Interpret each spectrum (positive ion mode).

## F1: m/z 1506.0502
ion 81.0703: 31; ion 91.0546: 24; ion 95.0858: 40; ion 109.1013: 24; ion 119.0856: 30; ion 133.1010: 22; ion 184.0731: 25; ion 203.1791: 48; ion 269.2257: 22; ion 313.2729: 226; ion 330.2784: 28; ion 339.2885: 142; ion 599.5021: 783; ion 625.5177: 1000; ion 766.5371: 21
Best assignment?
Ion formula probably C82H152N2NaO16P2+. This ion alone may not settle the call. Some main peaks are unassigned, so the spectrum may be mixed. RT = 9.0 min Energy setting: 25.

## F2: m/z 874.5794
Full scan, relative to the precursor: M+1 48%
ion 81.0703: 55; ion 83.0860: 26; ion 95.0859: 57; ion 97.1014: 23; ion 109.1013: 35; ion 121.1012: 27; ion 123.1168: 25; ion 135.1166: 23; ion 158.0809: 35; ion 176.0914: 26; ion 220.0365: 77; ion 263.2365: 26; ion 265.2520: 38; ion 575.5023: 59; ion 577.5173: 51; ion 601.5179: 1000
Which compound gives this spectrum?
By mass alone: 95.0859 C7H11+, 81.0703 C6H9+. RT = 9.0 min Energy setting: 25.

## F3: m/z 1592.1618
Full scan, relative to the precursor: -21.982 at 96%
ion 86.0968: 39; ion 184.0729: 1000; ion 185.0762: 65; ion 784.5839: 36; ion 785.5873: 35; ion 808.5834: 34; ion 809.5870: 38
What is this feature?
Ion formula probably C90H165N2O16P2+. RT = 9.0 min Energy setting: 25.
Peak formulas, by exact mass: 184.0729 C5H15NO4P+

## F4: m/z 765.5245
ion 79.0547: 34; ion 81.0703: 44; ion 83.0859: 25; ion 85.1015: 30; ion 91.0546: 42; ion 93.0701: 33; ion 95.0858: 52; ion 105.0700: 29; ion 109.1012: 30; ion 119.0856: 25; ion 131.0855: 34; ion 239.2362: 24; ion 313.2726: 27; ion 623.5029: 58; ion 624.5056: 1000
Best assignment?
Composition C43H75NO8P+; not identified further. Likely class: Glycerophospholipids. What was isolated is the M+1 isotope of that ion. RT = 9.0 min Energy setting: 25.

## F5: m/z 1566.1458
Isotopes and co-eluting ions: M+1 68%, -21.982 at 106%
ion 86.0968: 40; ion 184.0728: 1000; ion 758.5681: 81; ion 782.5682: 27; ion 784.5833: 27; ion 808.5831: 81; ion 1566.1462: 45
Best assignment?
Ion formula probably C86H164N2NaO16P2+. RT = 9.0 min Energy setting: 25.

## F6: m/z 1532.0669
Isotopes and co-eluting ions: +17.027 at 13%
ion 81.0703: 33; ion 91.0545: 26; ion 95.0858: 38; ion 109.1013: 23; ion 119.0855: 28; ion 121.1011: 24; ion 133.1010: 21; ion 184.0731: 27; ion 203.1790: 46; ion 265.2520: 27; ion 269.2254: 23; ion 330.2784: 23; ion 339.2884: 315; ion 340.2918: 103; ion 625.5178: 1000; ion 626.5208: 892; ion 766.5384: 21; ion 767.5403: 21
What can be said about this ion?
Composition C86H153N2O16P2+; not identified further. This ion alone may not settle the call. Some main peaks are unassigned, so the spectrum may be mixed. RT = 9.0 min Energy setting: 25.

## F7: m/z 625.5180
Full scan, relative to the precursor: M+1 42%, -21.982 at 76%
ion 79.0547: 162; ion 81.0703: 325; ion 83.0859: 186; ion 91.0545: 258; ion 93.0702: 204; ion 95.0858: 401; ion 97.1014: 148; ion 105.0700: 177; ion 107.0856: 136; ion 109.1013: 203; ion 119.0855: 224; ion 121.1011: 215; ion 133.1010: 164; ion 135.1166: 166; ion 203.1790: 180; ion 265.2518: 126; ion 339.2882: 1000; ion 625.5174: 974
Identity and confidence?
Composition C41H69O4+; not identified further. Likely class: Glycerolipids. RT = 9.0 min Energy setting: 25.
Peak formulas, by exact mass: 79.0547 C6H7+; 81.0703 C6H9+; 83.0859 C6H11+; 91.0545 C7H7+; 93.0702 C7H9+; 95.0858 C7H11+; 97.1014 C7H13+; 105.0700 C8H9+; 107.0856 C8H11+; 109.1013 C8H13+; 119.0855 C9H11+; 121.1011 C9H13+; 133.1010 C10H13+; 135.1166 C10H15+; 203.1790 C15H23+; 265.2518 C18H33O+; 625.5174 C41H69O4+ precursor

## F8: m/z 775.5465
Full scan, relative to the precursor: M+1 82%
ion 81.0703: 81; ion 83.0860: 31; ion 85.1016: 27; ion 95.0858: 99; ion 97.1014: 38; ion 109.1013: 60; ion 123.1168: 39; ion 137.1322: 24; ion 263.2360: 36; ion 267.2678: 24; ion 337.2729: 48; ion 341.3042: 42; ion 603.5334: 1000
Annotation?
Ion formula probably C42H80O10P+. RT = 9.1 min Energy setting: 25.
Peak formulas, by exact mass: 81.0703 C6H9+; 95.0858 C7H11+; 109.1013 C8H13+; 337.2729 C21H37O3+; 341.3042 C21H41O3+; 603.5334 C39H71O4+

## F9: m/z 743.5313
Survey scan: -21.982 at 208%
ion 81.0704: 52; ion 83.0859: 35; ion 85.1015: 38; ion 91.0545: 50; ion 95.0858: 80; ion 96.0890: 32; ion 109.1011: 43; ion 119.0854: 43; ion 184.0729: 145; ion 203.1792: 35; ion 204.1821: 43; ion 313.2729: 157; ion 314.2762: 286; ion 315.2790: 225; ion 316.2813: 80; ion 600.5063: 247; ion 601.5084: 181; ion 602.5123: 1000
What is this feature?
Ion formula probably C40H76N2O8P+. This ion alone may not settle the call. RT = 9.1 min Energy setting: 25.

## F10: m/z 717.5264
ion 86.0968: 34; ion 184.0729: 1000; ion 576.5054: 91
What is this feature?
Ion formula probably C39H75NO8P+. What was isolated is the M+1 isotope of that ion. The spectrum may be mixed. RT = 9.1 min Energy setting: 25.

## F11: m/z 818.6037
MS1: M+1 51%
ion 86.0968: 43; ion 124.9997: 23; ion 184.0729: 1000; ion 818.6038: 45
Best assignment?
Ion C48H85NO7P+, likely [M+H]+ of C48H84NO7P; structure open. Likely class: Glycerophospholipids. RT = 9.1 min Energy setting: 25.
Peak formulas, by exact mass: 86.0968 C5H12N+; 184.0729 C5H15NO4P+; 818.6038 C48H85NO7P+ precursor

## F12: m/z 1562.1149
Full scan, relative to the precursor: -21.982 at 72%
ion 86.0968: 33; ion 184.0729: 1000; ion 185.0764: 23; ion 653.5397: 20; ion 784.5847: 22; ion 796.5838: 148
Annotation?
Likely the lipid PE 38:3 (C43H80NO8P, [2M+Na]+). This ion alone may not settle the call. RT = 9.1 min Energy setting: 25.

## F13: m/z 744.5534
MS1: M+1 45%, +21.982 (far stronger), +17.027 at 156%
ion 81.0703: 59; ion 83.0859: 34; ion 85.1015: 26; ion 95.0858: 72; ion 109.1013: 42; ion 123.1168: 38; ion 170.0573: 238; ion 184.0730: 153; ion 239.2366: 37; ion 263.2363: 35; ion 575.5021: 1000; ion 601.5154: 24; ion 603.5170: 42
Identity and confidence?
Ion C41H79NO8P+, likely [M+H]+ of C41H78NO8P; structure open. Likely class: Glycerophospholipids. RT = 9.1 min Energy setting: 25.
Possible structures for C41H78NO8P [M+H]+ (probability): CCCCCC=CCC=CCCCCCCCC(=O)OC(COC(=O)CCCCCCCCCCCCCCC)COP(=O)(O)OCCN(C)C: 0.19; CCCCCC=CCC=CCCCCCCCC(=O)OCC(COP(=O)(O)OCCN(C)C)OC(=O)CCCCCCCCCCCCCCC: 0.18; CCCCC=CCCCCCCCC(=O)OCC(COP(=O)(O)OCCN(C)C)OC(=O)CCCCCCCCCC=CCCCCCCCC: 0.05; other: 0.58
Peak formulas, by exact mass: 81.0703 C6H9+; 95.0858 C7H11+; 109.1013 C8H13+; 170.0573 C4H13NO4P+; 184.0730 C5H15NO4P+; 575.5021 C37H67O4+

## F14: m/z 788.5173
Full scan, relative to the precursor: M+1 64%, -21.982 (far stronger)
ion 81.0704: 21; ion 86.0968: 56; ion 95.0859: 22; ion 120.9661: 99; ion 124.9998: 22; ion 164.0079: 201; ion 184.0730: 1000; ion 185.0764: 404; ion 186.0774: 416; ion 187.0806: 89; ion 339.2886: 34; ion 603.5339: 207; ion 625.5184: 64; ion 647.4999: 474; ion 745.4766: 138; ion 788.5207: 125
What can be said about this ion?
Ion formula probably C43H76NNaO8P+. RT = 9.1 min Energy setting: 25.
Peak formulas, by exact mass: 86.0968 C5H12N+; 164.0079 C2H8NNaO4P+; 186.0774 C8H12NO4+; 745.4766 C41H71NaO8P+ (C2H5N lost); 788.5207 C43H76NNaO8P+ precursor

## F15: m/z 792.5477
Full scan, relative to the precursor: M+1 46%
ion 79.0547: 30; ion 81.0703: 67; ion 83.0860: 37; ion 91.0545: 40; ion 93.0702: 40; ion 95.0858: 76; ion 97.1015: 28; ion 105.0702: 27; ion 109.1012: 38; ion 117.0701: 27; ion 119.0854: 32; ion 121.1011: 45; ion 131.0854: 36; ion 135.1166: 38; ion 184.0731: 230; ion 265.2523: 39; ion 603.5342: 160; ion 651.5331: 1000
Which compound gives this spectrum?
Composition C45H79NO8P+; not identified further. RT = 9.1 min Energy setting: 25.

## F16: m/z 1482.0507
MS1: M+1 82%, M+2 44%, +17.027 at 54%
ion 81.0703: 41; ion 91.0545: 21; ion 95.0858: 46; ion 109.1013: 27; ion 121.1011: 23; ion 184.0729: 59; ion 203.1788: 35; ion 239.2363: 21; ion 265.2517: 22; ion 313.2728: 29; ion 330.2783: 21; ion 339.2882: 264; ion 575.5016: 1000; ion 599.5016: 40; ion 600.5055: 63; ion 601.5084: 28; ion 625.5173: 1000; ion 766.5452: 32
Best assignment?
Ion formula probably C80H152N2NaO16P2+. This ion alone may not settle the call. Some main peaks are unassigned, so the spectrum may be mixed. RT = 9.1 min Energy setting: 25.

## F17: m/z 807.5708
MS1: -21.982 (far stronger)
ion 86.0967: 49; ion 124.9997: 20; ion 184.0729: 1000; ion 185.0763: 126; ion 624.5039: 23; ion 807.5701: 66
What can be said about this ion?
Likely the lipid PC 38:6 (C46H80NO8P, [M+H]+). What was isolated is the M+1 isotope of that ion. RT = 9.1 min Energy setting: 25.

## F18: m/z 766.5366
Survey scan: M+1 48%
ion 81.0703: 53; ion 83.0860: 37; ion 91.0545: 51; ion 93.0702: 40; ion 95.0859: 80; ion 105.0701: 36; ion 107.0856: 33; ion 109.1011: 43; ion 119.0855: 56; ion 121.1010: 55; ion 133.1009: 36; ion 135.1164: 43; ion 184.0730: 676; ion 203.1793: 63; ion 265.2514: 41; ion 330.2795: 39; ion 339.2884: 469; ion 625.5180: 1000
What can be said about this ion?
Composition C43H77NO8P+; not identified further. RT = 9.1 min Energy setting: 25.

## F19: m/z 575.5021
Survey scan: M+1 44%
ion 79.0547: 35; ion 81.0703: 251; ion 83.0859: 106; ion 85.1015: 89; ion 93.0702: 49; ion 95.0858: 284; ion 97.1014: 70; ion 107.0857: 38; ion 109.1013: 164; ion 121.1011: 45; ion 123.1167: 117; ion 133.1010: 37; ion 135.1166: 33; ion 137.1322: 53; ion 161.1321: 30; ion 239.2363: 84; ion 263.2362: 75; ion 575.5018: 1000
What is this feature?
Ion formula probably C37H67O4+. This spectrum alone may not be enough to confirm it. RT = 9.1 min Energy setting: 25.
Peak formulas, by exact mass: 79.0547 C6H7+; 81.0703 C6H9+; 83.0859 C6H11+; 85.1015 C6H13+; 93.0702 C7H9+; 95.0858 C7H11+; 97.1014 C7H13+; 107.0857 C8H11+; 109.1013 C8H13+; 121.1011 C9H13+; 123.1167 C9H15+; 133.1010 C10H13+; 135.1166 C10H15+; 137.1322 C10H17+; 161.1321 C12H17+; 239.2363 C16H31O+; 263.2362 C18H31O+; 575.5018 C37H67O4+ precursor

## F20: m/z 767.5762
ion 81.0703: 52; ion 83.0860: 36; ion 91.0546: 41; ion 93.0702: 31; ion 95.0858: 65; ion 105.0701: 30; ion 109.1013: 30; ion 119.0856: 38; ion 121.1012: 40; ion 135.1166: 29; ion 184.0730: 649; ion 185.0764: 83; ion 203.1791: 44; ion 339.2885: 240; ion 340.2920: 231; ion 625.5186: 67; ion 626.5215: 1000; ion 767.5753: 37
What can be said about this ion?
Composition C44H81NO7P+; not identified further. Likely class: Glycerophospholipids. What was isolated is the M+1 isotope of that ion. The spectrum may be mixed. RT = 9.1 min Energy setting: 25.

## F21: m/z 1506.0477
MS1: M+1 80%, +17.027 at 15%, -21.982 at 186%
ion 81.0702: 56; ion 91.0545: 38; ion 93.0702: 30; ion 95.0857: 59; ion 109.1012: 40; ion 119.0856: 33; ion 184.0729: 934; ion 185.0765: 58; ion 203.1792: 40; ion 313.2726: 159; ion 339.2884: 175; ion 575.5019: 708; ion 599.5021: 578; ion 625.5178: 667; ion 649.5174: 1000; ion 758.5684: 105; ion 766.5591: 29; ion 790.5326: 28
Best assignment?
Composition C82H152N2NaO16P2+; not identified further. This ion alone may not settle the call. Some main peaks are unassigned, so the spectrum may be mixed. RT = 9.1 min Energy setting: 25.

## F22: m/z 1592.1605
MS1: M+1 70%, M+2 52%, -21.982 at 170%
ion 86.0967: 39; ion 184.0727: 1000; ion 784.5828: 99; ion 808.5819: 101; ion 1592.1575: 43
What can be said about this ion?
Ion formula probably C90H165N2O16P2+. RT = 9.1 min Energy setting: 25.
Peak formulas, by exact mass: 184.0727 C5H15NO4P+; 1592.1575 C90H165N2O16P2+ precursor

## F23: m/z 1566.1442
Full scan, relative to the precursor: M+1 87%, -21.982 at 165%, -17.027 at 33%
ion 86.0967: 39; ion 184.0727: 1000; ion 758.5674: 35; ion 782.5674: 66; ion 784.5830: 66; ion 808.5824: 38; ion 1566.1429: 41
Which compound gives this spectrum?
Ion formula probably C86H164N2NaO16P2+. RT = 9.2 min Energy setting: 25.

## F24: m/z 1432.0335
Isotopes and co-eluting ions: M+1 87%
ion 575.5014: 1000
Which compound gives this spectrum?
Composition C78H149N2O16P2+; not identified further. This ion alone may not settle the call. Some main peaks are unassigned, so the spectrum may be mixed. RT = 9.2 min Energy setting: 25.

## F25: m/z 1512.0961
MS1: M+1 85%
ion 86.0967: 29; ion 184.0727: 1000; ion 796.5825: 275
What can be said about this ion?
Likely the lipid PC 34:3 (C42H78NO8P, [2M+H]+). This ion alone may not settle the call. RT = 9.2 min Energy setting: 25.
Peak formulas, by exact mass: 184.0727 C5H15NO4P+

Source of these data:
Species: Mus musculus
Mass spectrometer: Thermo Q Exactive Plus Orbitrap
Study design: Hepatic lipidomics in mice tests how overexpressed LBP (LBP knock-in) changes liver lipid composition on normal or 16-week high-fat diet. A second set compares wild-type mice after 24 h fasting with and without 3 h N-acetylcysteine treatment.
Treatment: 24 h fasting, no NAC
Method: positive mode, reversed phase C18
Material: liver
Genotype: wild type
Run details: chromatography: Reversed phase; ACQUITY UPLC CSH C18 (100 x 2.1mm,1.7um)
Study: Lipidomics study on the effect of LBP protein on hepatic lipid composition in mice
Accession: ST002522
